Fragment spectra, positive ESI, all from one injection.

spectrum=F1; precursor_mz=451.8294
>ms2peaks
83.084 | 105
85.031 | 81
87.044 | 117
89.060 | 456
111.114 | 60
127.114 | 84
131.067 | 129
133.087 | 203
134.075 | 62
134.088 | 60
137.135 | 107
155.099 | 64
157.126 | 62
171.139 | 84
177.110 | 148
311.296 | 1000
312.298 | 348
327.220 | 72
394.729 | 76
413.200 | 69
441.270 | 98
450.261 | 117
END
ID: Small ions: 89.060 C4H9O2+, 87.044 C4H7O2+. Possible markers: 89.060 (polyethylene glycol unit). Observed at 8.0 min.

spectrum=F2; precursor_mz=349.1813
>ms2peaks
151.109 | 64 [C8H13N3+•]
199.165 | 54
333.150 | 71 [C20H18FN4+]
349.182 | 1000 [C21H22FN4+ precursor]
END
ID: Ion formula probably C21H22FN4+. Observed at 9.5 min.

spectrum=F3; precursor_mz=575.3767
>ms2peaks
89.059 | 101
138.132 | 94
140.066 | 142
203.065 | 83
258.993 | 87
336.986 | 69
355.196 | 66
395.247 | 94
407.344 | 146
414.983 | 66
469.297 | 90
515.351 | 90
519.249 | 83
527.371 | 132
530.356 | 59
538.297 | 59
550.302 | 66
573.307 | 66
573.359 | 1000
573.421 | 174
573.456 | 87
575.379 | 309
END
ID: Mass differences fit CH4S to 527.371. Small ions: 89.059 C4H9O2+. Observed at 10.2 min.

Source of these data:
Sample origin: Homo sapiens
Instrument: maXis
Study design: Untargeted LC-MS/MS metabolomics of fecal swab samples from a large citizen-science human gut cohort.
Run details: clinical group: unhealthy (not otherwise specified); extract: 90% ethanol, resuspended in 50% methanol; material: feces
Title: AmericanGut3K dataset
Keywords: Fecal
